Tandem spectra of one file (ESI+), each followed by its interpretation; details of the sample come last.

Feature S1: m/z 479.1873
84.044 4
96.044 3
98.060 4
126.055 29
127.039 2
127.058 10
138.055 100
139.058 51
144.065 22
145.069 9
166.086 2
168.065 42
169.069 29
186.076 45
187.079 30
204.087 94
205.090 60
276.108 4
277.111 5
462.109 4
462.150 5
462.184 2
[M+H-H2O]+ of C19H32N2O13; probably (NAG)(NAM)-None, CC(=O)NC1C(OC2C(CO)OC(O)C(NC(C)=O)C2OC(C)C(=O)O)OC(CO)C(O)C1O or a near isomer. Class: Organooxygen compounds. Observed at 1.8 min.
Candidates, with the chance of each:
  13% (NAG)(NAM)-None, CC(=O)NC1C(OC2C(CO)OC(O)C(NC(C)=O)C2OC(C)C(=O)O)OC(CO)C(O)C1O as [M+H-H2O]+
  4% (NAG)(anNAM)-None, CC(=O)NC1C(OC2C3COC(O3)C(NC(C)=O)C2OC(C)C(=O)O)OC(CO)C(O)C1O as [M+H]+
  83% not listed
Peaks:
  84.044: C4H6NO+
  98.060: C5H8NO+
  126.055: C6H8NO2+
  138.055: C7H8NO2+
  144.065: C6H10NO3+
  168.065: C8H10NO3+
  186.076: C8H12NO4+
  204.087: C8H14NO5+
  276.108: C11H18NO7+

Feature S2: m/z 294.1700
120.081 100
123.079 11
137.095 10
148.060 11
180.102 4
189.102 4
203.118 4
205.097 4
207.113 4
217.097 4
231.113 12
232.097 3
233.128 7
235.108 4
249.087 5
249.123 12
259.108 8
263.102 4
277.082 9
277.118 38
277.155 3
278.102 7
Ion formula C16H24NO4+; adduct and structure open. This scan alone may not settle the call. Observed at 1.8 min.
Peaks:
  120.081: C8H10N+ (C8H14O4 lost)
  148.060: C5H10NO4+ (C11H14 lost)

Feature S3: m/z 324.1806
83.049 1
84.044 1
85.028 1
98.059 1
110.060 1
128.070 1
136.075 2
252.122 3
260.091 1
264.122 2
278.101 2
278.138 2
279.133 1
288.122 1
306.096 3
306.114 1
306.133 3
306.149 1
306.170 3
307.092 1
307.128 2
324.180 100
Ion C17H26NO5+, likely [M+H]+ of C17H25NO5; structure open. Observed at 1.8 min.
Candidates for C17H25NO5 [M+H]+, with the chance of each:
  14% Alloxydim, C=CCON=C(CCC)C1=C(O)C(C(=O)OC)C(C)(C)CC1=O
  86% not listed
Peaks:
  83.049: C5H7O+
  84.044: C4H6NO+
  85.028: C4H5O2+
  98.059: C5H8NO+
  110.060: C6H8NO+
  128.070: C6H10NO2+ (C11H16O3 lost)
  136.075: C8H10NO+ (C9H16O4 lost)
  252.122: C13H18NO4+ (C4H8O lost)
  264.122: C14H18NO4+ (C3H8O lost)
  278.138: C15H20NO4+ (C2H6O lost)
  306.170: C17H24NO4+ (H2O lost)
  324.180: precursor

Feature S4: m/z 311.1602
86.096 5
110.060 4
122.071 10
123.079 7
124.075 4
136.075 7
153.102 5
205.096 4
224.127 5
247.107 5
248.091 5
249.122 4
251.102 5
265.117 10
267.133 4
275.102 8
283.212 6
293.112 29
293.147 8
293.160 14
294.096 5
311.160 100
Ion formula probably C15H23N2O5+. This spectrum alone may not be enough to confirm it. Observed at 1.8 min.
Peaks:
  86.096: C5H12N+
  110.060: C6H8NO+
  124.075: C7H10NO+ (C8H13NO4 lost)
  136.075: C8H10NO+ (C7H13NO4 lost)
  153.102: C8H13N2O+ (C7H10O4 lost)
  205.096: C11H13N2O2+ (C4H10O3 lost)
  224.127: C12H18NO3+ (C3H5NO2 lost)
  247.107: C13H15N2O3+ (C2H8O2 lost)
  248.091: C13H14NO4+ (C2H9NO lost)
  249.122: C13H17N2O3+ (C2H6O2 lost)
  251.102: C12H15N2O4+ (C3H8O lost)
  265.117: C13H17N2O4+ (C2H6O lost)
  267.133: C13H19N2O4+ (C2H4O lost)
  311.160: precursor

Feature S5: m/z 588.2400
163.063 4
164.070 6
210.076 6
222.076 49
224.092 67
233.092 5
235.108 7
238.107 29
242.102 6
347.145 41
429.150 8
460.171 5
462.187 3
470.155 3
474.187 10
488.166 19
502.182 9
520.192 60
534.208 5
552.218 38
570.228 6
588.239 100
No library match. Ranked ion formulas (unconfirmed): C25H38N3O13+ (100% of fragment height). Neutral losses: 2 H2O to 552.218. Observed at 1.8 min.

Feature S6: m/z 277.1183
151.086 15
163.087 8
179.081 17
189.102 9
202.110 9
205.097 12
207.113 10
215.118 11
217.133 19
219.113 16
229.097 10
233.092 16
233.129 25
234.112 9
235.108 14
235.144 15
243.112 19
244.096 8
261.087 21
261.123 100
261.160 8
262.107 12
Ion formula probably C14H17N2O4+. Observed at 1.8 min.
Peaks:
  151.086: C8H11N2O+ (C6H6O3 lost)
  163.087: C9H11N2O+ (C5H6O3 lost)
  179.081: C9H11N2O2+ (C5H6O2 lost)
  189.102: C11H13N2O+ (C3H4O3 lost)
  205.097: C11H13N2O2+ (C3H4O2 lost)
  207.113: C11H15N2O2+ (C3H2O2 lost)
  215.118: C13H15N2O+ (CH2O3 lost)
  219.113: C12H15N2O2+ (C2H2O2 lost)
  229.097: C13H13N2O2+ (CH4O2 lost)
  233.092: C12H13N2O3+ (C2H4O lost)
  233.129: C13H17N2O2+ (CO2 lost)
  234.112: C13H16NO3+ (HNCO lost)
  235.108: C12H15N2O3+ (C2H2O lost)
  261.087: C13H13N2O4+ (CH4 lost)

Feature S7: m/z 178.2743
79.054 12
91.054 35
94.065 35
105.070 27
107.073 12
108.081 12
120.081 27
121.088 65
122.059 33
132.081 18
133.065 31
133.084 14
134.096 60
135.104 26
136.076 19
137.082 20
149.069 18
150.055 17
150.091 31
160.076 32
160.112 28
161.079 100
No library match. No formula scored well. Observed at 1.9 min.

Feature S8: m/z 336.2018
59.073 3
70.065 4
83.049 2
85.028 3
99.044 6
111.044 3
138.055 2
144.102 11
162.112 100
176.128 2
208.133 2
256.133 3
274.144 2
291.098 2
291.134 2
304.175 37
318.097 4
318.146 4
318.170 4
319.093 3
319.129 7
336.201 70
Ion C15H30NO7+, likely [M+H]+ of C15H29NO7; structure open. Observed at 1.9 min.
Peaks:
  99.044: C5H7O2+
  144.102: C7H14NO2+ (C8H16O5 lost)
  162.112: C7H16NO3+ (C8H14O4 lost)
  304.175: C14H26NO6+ (CH4O lost)
  336.201: precursor

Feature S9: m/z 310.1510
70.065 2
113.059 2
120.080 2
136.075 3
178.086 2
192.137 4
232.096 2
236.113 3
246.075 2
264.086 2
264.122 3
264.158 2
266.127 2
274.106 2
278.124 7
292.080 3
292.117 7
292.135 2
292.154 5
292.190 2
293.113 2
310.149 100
Likely metal adduct ion. Observed at 1.9 min.

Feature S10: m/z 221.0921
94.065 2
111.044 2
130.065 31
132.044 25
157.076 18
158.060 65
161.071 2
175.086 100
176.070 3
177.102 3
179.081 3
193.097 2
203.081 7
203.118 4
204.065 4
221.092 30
Tentatively Oxindolylalanine, NC(CC1C(=O)Nc2ccccc21)C(=O)O (C11H12N2O3, [M+H]+). Class: Indoles and derivatives. Observed at 1.9 min.
Candidates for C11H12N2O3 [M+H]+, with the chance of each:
  64% Oxindolylalanine, NC(CC1C(=O)Nc2ccccc21)C(=O)O
  4% O=C(O)C1CC2c3ccccc3NOC2N1
  4% 2-(3-amino-2-oxo-3,4-dihydro-1H-quinolin-4-yl)acetic acid, NC1C(=O)Nc2ccccc2C1CC(=O)O
  3% O=C(O)C1CC2(O)c3ccccc3NC2N1
  25% not listed
Peaks:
  130.065: C9H8N+ (C2H5NO3 lost)
  132.044: C8H6NO+ (C3H7NO2 lost)
  157.076: C10H9N2+ (CH2O2 + H2O lost)
  158.060: C10H8NO+ (CH5NO2 lost)
  175.086: C10H11N2O+ (CH2O2 lost)
  203.081: C11H11N2O2+ (H2O lost)
  204.065: C11H10NO3+ (NH3 lost)
  221.092: precursor

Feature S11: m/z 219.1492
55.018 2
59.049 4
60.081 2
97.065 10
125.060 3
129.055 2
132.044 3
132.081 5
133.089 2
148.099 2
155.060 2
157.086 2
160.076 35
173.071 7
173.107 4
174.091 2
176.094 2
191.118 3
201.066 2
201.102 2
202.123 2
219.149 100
Ion C13H19N2O+, likely [M+H]+ of C13H18N2O; structure open. Observed at 1.9 min.
Peaks:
  55.018: C3H3O+ (C10H16N2 lost)
  59.049: C3H7O+ (C10H12N2 lost)
  60.081: C3H10N+ (C10H9NO lost)
  97.065: C6H9O+ (C7H10N2 lost)
  132.044: C8H6NO+ (C5H13N lost)
  132.081: C9H10N+ (C4H9NO lost)
  160.076: C10H10NO+ (C3H9N lost)
  173.107: C11H13N2+ (C2H6O lost)
  174.091: C11H12NO+ (C2H7N lost)
  191.118: C11H15N2O+ (C2H4 lost)
  202.123: C13H16NO+ (NH3 lost)
  219.149: precursor

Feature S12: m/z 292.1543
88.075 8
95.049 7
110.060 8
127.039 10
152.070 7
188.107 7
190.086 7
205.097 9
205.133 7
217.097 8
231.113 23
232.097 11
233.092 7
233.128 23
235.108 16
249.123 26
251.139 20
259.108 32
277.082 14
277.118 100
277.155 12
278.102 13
Ion formula C16H22NO4+; adduct and structure open. This scan alone may not settle the call. Much of the strong signal is not assigned to this ion. Observed at 1.9 min.

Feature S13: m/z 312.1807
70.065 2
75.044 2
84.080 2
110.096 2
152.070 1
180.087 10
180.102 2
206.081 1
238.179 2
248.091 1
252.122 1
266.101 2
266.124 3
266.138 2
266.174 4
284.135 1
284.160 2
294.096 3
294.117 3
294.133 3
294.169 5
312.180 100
Ion formula probably C16H26NO5+. Observed at 2.0 min.

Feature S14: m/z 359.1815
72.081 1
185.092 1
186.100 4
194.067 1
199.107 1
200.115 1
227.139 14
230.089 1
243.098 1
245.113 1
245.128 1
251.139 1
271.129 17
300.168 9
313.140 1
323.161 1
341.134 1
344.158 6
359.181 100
Ion C16H27N2O7+, likely [M+H]+ of C16H26N2O7; structure open. Class: Carboxylic acids and derivatives. Observed at 2.0 min.
Peaks:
  72.081: C4H10N+
  185.092: C8H13N2O3+ (C8H14O4 lost)
  199.107: C9H15N2O3+ (C7H12O4 lost)
  227.139: C11H19N2O3+ (C5H8O4 lost)
  245.113: C10H17N2O5+ (C6H10O2 lost)
  245.128: C14H17N2O2+ (C2H10O5 lost)
  251.139: C13H19N2O3+ (C3H8O4 lost)
  271.129: C12H19N2O5+ (C4H8O2 lost)
  300.168: C14H24N2O5+•
  313.140: C14H21N2O6+ (C2H6O lost)
  344.158: C15H24N2O7+•
  359.181: precursor

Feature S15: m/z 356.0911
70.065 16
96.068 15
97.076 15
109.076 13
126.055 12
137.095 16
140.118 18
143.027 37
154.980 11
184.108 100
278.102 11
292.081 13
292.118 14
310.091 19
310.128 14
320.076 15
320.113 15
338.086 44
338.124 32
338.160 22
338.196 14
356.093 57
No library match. No formula scored well. Neutral losses: HCl to 320.113. Small ions: 140.118 C7H14N3+, 126.055 C6H8NO2+, 109.076 C6H9N2+, 97.076 C5H9N2+, 70.065 C4H8N+. Observed at 2.0 min.

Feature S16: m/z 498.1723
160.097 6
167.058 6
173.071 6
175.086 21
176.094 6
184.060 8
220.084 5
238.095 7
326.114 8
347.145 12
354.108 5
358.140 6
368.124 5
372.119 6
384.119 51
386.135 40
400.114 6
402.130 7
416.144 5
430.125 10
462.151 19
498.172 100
Likely calcium adduct ion: CaC17H34N2O12+. Observed at 2.0 min.

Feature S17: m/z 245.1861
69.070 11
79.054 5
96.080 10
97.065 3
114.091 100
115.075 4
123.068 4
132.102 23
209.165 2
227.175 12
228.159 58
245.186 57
[M+H]+ of C12H24N2O3, probably N-(6-aminohexanoyl)-6-aminohexanoic acid, NCCCCCC(=O)NCCCCCC(=O)O. Class: Fatty Acyls. Observed at 2.0 min.
Candidates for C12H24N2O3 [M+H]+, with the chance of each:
  74% N-(6-aminohexanoyl)-6-aminohexanoic acid, NCCCCCC(=O)NCCCCCC(=O)O
  26% not listed
Peaks:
  69.070: C5H9+ (C7H16N2O3 lost)
  79.054: C6H7+ (C6H18N2O3 lost)
  96.080: C6H10N+ (C6H15NO3 lost)
  114.091: C6H12NO+ (C6H13NO2 lost)
  132.102: C6H14NO2+ (C6H11NO lost)
  227.175: C12H23N2O2+ (H2O lost)
  228.159: C12H22NO3+ (NH3 lost)
  245.186: precursor

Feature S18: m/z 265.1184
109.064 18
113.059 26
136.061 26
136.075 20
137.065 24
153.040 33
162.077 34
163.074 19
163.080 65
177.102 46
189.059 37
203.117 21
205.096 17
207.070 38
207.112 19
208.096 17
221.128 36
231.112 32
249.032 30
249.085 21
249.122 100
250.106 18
Ion formula probably C13H17N2O4+. This scan alone may not settle the call. Observed at 2.0 min.

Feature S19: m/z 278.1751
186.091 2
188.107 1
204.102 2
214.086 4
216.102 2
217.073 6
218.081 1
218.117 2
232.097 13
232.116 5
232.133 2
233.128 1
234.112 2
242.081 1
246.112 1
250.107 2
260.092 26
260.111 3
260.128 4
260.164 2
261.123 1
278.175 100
Ion formula probably C16H24NO3+. Observed at 2.1 min.

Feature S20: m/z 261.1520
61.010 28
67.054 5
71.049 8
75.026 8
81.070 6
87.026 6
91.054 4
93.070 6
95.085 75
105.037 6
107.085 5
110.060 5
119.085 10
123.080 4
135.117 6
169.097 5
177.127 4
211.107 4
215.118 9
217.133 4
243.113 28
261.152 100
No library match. No formula scored well. Small ions: 95.085 C7H11+, 81.070 C6H9+, 71.049 C4H7O+, 67.054 C5H7+. Observed at 2.1 min.

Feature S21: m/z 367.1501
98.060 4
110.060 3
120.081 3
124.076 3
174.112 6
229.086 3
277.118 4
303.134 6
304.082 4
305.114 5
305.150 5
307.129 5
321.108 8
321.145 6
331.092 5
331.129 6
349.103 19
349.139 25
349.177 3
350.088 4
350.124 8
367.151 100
Ion formula C17H23N2O7+; adduct and structure open. This scan alone may not settle the call. Observed at 2.2 min.
Peaks:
  98.060: C5H8NO+
  110.060: C6H8NO+
  120.081: C8H10N+
  124.076: C7H10NO+
  174.112: C8H16NO3+ (C9H7NO4 lost)
  229.086: C14H13O3+ (C3H10N2O4 lost)
  277.118: C14H17N2O4+ (C3H6O3 lost)
  303.134: C16H19N2O4+ (CH2O2 + H2O lost)
  304.082: C15H14NO6+ (C2H9NO lost)
  305.150: C16H21N2O4+ (CH2O3 lost)
  307.129: C15H19N2O5+ (C2H4O2 lost)
  321.108: C15H17N2O6+ (C2H6O lost)
  331.129: C17H19N2O5+ (2 H2O lost)
  349.139: C17H21N2O6+ (H2O lost)
  367.151: precursor

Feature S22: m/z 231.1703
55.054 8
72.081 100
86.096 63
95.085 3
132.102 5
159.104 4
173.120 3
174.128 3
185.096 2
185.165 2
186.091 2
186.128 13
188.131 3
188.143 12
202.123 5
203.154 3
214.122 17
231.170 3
[M+H]+ of C11H22N2O3; a weak lead is ValylIsoleucine, CCC(C)C(NC(=O)C(N)C(C)C)C(=O)O or something close to it. Class: Carboxylic acids and derivatives. Observed at 2.2 min.
Peaks:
  55.054: C4H7+ (C7H16N2O3 lost)
  72.081: C4H10N+ (C7H13NO3 lost)
  86.096: C5H12N+ (C6H11NO3 lost)
  132.102: C6H14NO2+ (C5H9NO lost)
  231.170: precursor

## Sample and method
Acquired on: Orbitrap Fusion Lumos
Study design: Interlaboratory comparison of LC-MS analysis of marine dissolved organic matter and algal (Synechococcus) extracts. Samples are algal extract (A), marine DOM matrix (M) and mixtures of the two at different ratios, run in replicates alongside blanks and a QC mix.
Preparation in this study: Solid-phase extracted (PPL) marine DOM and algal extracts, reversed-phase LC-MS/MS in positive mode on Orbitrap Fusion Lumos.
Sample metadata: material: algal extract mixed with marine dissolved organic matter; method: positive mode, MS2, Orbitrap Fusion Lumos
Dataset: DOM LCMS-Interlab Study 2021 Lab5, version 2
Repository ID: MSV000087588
